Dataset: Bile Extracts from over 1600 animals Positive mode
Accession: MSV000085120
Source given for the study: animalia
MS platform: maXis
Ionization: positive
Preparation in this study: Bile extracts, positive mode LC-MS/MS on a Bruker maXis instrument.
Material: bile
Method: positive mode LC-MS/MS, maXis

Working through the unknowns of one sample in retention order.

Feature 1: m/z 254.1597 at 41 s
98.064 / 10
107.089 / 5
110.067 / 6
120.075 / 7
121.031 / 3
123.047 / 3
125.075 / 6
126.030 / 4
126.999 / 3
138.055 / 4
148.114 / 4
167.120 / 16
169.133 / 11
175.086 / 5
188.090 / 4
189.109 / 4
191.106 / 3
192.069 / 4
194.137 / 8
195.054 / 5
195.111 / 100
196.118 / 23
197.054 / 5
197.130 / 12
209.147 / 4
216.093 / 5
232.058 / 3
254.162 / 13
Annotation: Tentatively Verpacamide A, NC(N)=NCCCC1NC(=O)C2CCCN2C1=O or a related isomer (C11H19N5O2, [M+H]+). This scan alone may not settle the call. Estimated probability 0.57.
Structure candidates for C11H19N5O2 [M+H]+, most likely first: Verpacamide A, NC(N)=NCCCC1NC(=O)C2CCCN2C1=O 0.57; something else 0.43
Assigned peaks: 126.030 = C4H4N3O2+; 175.086 = C10H11N2O+ (CH9N3O lost); 195.111 = C8H13N5O+•; 197.130 = C10H17N2O2+ (CH3N3 lost); 254.162 = C11H20N5O2+ precursor

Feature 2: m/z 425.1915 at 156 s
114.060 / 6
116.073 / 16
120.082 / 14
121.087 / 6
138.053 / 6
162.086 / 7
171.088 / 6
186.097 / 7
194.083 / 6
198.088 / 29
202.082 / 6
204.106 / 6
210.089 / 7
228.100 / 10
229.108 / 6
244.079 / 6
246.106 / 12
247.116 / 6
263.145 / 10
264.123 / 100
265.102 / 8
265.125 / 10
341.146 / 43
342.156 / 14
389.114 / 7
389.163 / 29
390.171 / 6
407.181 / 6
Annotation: Likely formula C20H28N2O8 ([M+H]+, ion C20H29N2O8+). Class: Carboxylic acids and derivatives. This scan alone may not settle the call. Estimated probability 0.87.
Structure candidates for C20H28N2O8 [M+H]+, most likely first: O=C(CNC(Cc1ccccc1)C(=O)N1CCCC1C(=O)O)C(O)C(O)C(O)CO (in silico) 0.16; O=C(O)C1CCCN1C(=O)C(Cc1ccccc1)NCC1(O)OC(CO)C(O)C1O (in silico) 0.03; something else 0.81
Assigned peaks: 120.082 = C8H10N+; 198.088 = C10H14O4+•; 228.100 = C11H16O5+•; 229.108 = C11H17O5+; 263.145 = C19H19O+; 264.123 = C14H18NO4+; 265.102 = C9H17N2O7+; 341.146 = C16H23NO7+•; 342.156 = C16H24NO7+ (C4H5NO lost); 407.181 = C20H27N2O7+ (H2O lost)

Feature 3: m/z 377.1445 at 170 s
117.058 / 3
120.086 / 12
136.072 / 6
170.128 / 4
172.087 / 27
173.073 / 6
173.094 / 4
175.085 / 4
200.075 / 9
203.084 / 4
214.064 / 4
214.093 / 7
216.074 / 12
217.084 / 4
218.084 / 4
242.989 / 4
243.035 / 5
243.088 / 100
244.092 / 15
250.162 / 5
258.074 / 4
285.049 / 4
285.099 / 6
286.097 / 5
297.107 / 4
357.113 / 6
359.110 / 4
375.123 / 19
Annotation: [M+H]+ of C17H20N4O6, probably Riboflavin, Cc1cc2nc3c(=O)[nH]c(=O)nc-3n(CC(O)C(O)C(O)CO)c2cc1C. Class: Pteridines and derivatives. Estimated probability 0.78.
Structure candidates for C17H20N4O6 [M+H]+, most likely first: Riboflavin, Cc1cc2nc3c(=O)[nH]c(=O)nc-3n(CC(O)C(O)C(O)CO)c2cc1C 0.78; Cc1cc2nc3[nH]c(=O)n(CC(O)C(O)C(O)CO)c(=O)c3nc2cc1C 0.05; Cc1cc2nc(-c3nnco3)c(=O)n(CC(O)C(O)C(O)CO)c2cc1C 0.04; something else 0.13
Assigned peaks: 136.072 = C3H10N3O3+; 170.128 = C8H16N3O+; 172.087 = C10H10N3+; 216.074 = C8H12N2O5+•; 243.035 = C7H7N4O6+; 285.099 = C14H13N4O3+ (C3H8O3 lost)

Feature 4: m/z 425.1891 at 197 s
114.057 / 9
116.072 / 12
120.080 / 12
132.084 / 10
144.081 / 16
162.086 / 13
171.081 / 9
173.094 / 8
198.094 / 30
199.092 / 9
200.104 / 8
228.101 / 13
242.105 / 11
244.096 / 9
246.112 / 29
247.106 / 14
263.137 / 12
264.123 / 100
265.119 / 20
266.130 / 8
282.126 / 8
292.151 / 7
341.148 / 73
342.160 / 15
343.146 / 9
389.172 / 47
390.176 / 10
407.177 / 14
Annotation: Ion formula probably C20H29N2O8+. Estimated probability 0.68.
Structure candidates for C20H28N2O8 [M+H]+, most likely first: O=C(CNC(Cc1ccccc1)C(=O)N1CCCC1C(=O)O)C(O)C(O)C(O)CO (in silico) 0.17; something else 0.83
Assigned peaks: 116.072 = C5H10NO2+; 120.080 = C8H10N+; 144.081 = C10H10N+; 171.081 = C12H11O+; 199.092 = C5H15N2O6+; 228.101 = C14H14NO2+; 244.096 = C14H14NO3+; 246.112 = C14H16NO3+; 247.106 = C13H15N2O3+; 264.123 = C14H18NO4+; 265.119 = C13H17N2O4+; 342.160 = C19H22N2O4+•; 389.172 = C20H25N2O6+ (2 H2O lost)

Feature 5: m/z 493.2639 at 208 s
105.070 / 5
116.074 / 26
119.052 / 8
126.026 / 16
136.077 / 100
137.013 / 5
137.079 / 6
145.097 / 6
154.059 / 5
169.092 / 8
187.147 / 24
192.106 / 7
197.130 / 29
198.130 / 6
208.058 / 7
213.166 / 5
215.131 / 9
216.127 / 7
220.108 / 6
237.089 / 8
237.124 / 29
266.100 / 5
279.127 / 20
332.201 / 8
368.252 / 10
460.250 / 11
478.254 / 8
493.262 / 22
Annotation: Likely formula C24H36N4O7 ([M+H]+, ion C24H37N4O7+). This scan alone may not settle the call. Estimated probability 0.92.
Assigned peaks: 105.070 = C8H9+; 136.077 = C8H10NO+; 145.097 = C6H13N2O2+; 197.130 = C10H17N2O2+; 208.058 = C5H10N3O6+; 213.166 = C16H21+; 220.108 = C11H14N3O2+; 237.089 = C11H13N2O4+; 237.124 = C12H17N2O3+; 266.100 = C8H16N3O7+; 332.201 = C23H26NO+; 493.262 = C24H37N4O7+ precursor

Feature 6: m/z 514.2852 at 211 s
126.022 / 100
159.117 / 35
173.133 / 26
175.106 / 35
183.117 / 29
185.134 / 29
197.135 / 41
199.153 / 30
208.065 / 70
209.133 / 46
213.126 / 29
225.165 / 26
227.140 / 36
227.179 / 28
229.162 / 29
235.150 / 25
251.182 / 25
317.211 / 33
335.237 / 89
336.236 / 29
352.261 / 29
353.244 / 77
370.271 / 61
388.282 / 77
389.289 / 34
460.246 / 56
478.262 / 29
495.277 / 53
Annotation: Tentatively CC(CCC(=O)NCCS(=O)(=O)O)C1CCC2C3C(O)CC4CC(=O)CCC4(C)C3CC(O)C12C or a related isomer (C26H43NO7S, [M+H]+). Class: Steroids and steroid derivatives. Estimated probability 0.56.
Assigned peaks: 126.022 = C2H8NO3S+; 159.117 = C12H15+; 173.133 = C13H17+; 183.117 = C14H15+; 185.134 = C14H17+; 197.135 = C12H21S+; 208.065 = C7H14NO4S+; 209.133 = C16H17+; 225.165 = C17H21+; 227.179 = C17H23+; 229.162 = C13H25OS+; 235.150 = C18H19+; 251.182 = C16H27S+; 317.211 = C20H29O3+; 335.237 = C24H31O+; 352.261 = C21H36O4+•; 460.246 = C23H40O7S+•; 478.262 = C26H40NO5S+ (2 H2O lost)

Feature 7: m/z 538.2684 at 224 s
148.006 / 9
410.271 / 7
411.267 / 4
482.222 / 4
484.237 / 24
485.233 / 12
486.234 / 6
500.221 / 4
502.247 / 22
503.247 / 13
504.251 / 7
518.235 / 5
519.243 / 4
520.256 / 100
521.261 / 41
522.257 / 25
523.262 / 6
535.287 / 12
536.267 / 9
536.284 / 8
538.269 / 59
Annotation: Losses from the precursor: 2 H2O to 502.247, 3 H2O to 484.237.

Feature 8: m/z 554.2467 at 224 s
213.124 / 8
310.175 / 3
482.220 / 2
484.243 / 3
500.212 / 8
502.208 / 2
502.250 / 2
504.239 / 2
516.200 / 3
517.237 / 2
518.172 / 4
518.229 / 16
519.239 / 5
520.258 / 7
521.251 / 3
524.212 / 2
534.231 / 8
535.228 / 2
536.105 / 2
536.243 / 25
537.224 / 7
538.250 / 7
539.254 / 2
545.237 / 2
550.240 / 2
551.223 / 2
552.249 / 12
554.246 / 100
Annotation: Losses from the precursor: NH3 to 537.224, 2 H2O to 518.229.

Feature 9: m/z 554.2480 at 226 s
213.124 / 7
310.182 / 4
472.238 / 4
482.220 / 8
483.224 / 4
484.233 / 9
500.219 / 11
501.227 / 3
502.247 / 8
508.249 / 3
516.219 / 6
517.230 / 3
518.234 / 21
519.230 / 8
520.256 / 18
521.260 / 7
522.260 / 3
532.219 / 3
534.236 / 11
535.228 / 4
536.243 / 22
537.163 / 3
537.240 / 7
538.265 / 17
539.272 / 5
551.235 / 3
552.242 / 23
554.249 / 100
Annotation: Losses from the precursor: H2O to 536.243, 3 H2O to 500.219.

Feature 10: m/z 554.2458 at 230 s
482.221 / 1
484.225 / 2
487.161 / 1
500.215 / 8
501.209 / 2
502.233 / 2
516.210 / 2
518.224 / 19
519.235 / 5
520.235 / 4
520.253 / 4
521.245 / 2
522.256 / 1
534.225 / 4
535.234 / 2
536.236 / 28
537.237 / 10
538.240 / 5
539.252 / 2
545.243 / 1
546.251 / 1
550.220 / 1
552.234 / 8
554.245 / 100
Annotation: Losses from the precursor: H2O to 536.236, 3 H2O to 500.215.

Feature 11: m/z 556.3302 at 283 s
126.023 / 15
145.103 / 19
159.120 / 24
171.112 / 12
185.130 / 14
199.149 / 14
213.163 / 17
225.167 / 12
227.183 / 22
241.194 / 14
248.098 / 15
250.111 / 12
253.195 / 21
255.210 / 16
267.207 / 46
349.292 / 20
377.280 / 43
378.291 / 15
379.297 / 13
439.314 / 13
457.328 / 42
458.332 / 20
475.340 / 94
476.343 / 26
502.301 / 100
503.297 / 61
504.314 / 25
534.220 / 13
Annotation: Tentatively CC(CCC(O)C(C)C(=O)NCCS(=O)(=O)O)C1CCC2C3C(O)CC4CC(O)CCC4(C)C3CC(O)C12C or a related isomer (C29H51NO8S, [M+H-H2O]+). Class: Steroids and steroid derivatives. This scan alone may not settle the call. Estimated probability 0.64.
Assigned peaks: 126.023 = C2H8NO3S+; 159.120 = C9H19S+; 199.149 = C15H19+; 213.163 = C16H21+; 225.167 = C14H25S+; 227.183 = C14H27S+; 241.194 = C18H25+; 250.111 = C10H20NO4S+; 253.195 = C19H25+; 255.210 = C19H27+; 378.291 = C27H38O+•; 439.314 = C25H45NO3S+•; 475.340 = C29H47O5+ (H3NO2S lost); 502.301 = C29H44NO4S+ (3 H2O lost)

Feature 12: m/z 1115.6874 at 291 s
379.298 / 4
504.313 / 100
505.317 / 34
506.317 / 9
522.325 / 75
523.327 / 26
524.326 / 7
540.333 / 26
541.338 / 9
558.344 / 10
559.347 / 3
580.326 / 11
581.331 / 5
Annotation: The ion is C58H103N2O14S2+. Much of the strong signal is not assigned to this ion.

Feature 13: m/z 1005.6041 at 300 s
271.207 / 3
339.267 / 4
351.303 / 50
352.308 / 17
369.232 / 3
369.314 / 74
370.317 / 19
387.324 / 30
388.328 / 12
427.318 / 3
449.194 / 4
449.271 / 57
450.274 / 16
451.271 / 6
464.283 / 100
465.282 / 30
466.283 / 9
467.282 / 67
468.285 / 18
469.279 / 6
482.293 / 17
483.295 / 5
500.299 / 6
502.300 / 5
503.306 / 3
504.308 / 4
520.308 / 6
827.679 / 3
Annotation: Ion formula probably C52H93O14S2+. This ion alone may not settle the call. Estimated probability 0.62.
Assigned peaks: 339.267 = C24H35O+; 351.303 = C26H39+; 369.314 = C26H41O+; 387.324 = C26H43O2+

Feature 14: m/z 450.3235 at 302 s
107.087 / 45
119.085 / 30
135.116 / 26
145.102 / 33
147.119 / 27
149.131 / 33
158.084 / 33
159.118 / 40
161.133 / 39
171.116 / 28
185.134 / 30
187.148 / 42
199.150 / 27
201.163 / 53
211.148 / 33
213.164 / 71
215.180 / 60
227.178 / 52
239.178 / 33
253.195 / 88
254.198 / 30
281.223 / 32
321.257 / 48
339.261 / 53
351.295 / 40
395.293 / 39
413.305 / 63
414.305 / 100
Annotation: Ion formula probably C26H44NO5+. Class: Steroids and steroid derivatives. Estimated probability 0.86.
Assigned peaks: 107.087 = C8H11+; 119.085 = C9H11+; 135.116 = C10H15+; 145.102 = C11H13+; 159.118 = C12H15+; 161.133 = C12H17+; 171.116 = C13H15+; 185.134 = C14H17+; 187.148 = C14H19+; 199.150 = C15H19+; 201.163 = C15H21+; 211.148 = C16H19+; 213.164 = C16H21+; 215.180 = C16H23+; 239.178 = C18H23+; 321.257 = C24H33+; 351.295 = C25H37N+•

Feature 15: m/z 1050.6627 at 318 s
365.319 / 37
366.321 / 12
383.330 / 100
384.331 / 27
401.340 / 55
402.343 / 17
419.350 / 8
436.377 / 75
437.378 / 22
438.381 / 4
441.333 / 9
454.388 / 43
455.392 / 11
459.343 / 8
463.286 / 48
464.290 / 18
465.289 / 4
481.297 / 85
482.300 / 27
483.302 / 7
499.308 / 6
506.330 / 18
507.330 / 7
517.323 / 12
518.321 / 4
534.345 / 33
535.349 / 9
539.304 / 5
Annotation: Likely formula C27H48O7S ([2M+NH4]+, ion C54H100NO14S2+). Class: Steroids and steroid derivatives. This ion alone may not settle the call. Estimated probability 0.90.
Assigned peaks: 365.319 = C27H41+; 383.330 = C27H43O+; 401.340 = C27H45O2+; 419.350 = C27H47O3+; 436.377 = C27H50NO3+; 454.388 = C27H52NO4+; 518.321 = C22H48NO12+

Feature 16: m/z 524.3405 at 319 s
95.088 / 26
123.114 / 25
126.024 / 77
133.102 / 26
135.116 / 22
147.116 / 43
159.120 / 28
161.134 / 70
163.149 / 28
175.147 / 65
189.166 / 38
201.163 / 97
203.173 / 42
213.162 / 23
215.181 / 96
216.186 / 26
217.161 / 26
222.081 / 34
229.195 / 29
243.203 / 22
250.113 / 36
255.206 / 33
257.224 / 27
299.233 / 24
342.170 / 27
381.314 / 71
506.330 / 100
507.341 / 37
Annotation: Tentatively 3alpha,7alpha-dihydroxy-5beta-cholestan-26-oyl taurine, CC(CCCC(C)C1CCC2C3C(O)CC4CC(O)CCC4(C)C3CCC12C)C(=O)NCCS(=O)(=O)O or a related isomer (C29H51NO6S, [M+H-H2O]+). Class: Steroids and steroid derivatives. Estimated probability 0.51.
Structure candidates for C29H51NO6S [M+H-H2O]+, most likely first: 3alpha,7alpha-dihydroxy-5beta-cholestan-26-oyl taurine, CC(CCCC(C)C1CCC2C3C(O)CC4CC(O)CCC4(C)C3CCC12C)C(=O)NCCS(=O)(=O)O 0.41; something else 0.59
Assigned peaks: 133.102 = C10H13+; 147.116 = C11H15+; 159.120 = C9H19S+; 163.149 = C12H19+; 189.166 = C11H25S+; 201.163 = C15H21+; 215.181 = C16H23+; 217.161 = C12H25OS+; 222.081 = C8H16NO4S+; 229.195 = C17H25+; 250.113 = C10H20NO4S+; 381.314 = C27H41O+; 506.330 = C29H48NO4S+ (H2O lost); 507.341 = C29H49NO4S+•

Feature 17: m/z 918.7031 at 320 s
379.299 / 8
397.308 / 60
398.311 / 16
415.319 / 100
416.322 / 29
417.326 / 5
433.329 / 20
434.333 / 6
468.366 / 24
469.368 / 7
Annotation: Ion formula probably C54H96NO10+. This ion alone may not settle the call. Estimated probability 0.81.
Assigned peaks: 379.299 = C27H39O+; 397.308 = C27H41O2+; 415.319 = C27H43O3+; 433.329 = C27H45O4+

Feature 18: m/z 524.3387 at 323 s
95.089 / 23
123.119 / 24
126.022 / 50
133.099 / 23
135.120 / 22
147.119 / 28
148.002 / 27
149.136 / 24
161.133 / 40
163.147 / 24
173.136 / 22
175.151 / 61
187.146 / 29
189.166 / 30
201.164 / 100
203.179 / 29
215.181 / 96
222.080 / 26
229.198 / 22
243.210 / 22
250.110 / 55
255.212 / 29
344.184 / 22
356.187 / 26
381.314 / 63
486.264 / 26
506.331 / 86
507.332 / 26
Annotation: Tentatively 3alpha,7alpha-dihydroxy-5beta-cholestan-26-oyl taurine, CC(CCCC(C)C1CCC2C3C(O)CC4CC(O)CCC4(C)C3CCC12C)C(=O)NCCS(=O)(=O)O or a related isomer (C29H51NO6S, [M+H-H2O]+). Class: Steroids and steroid derivatives. Estimated probability 0.51.
Structure candidates for C29H51NO6S [M+H-H2O]+, most likely first: 3alpha,7alpha-dihydroxy-5beta-cholestan-26-oyl taurine, CC(CCCC(C)C1CCC2C3C(O)CC4CC(O)CCC4(C)C3CCC12C)C(=O)NCCS(=O)(=O)O 0.41; something else 0.59
Assigned peaks: 126.022 = C2H8NO3S+; 161.133 = C12H17+; 163.147 = C12H19+; 173.136 = C10H21S+; 175.151 = C10H23S+; 189.166 = C11H25S+; 201.164 = C15H21+; 203.179 = C15H23+; 215.181 = C16H23+; 222.080 = C8H16NO4S+; 229.198 = C14H29S+; 243.210 = C18H27+; 250.110 = C10H20NO4S+; 255.212 = C19H27+; 381.314 = C27H41O+; 506.331 = C29H48NO4S+ (H2O lost)

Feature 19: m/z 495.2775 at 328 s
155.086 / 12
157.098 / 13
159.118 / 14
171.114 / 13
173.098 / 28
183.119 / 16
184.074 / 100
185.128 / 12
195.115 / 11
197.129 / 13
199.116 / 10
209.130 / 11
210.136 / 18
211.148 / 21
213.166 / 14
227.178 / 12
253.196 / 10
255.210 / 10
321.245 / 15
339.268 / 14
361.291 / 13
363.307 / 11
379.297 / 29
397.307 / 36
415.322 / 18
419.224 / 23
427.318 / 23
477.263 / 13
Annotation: Losses from the precursor: SO3 to 415.322. Small ions: 159.118 C12H15+, 155.086 C12H11+.
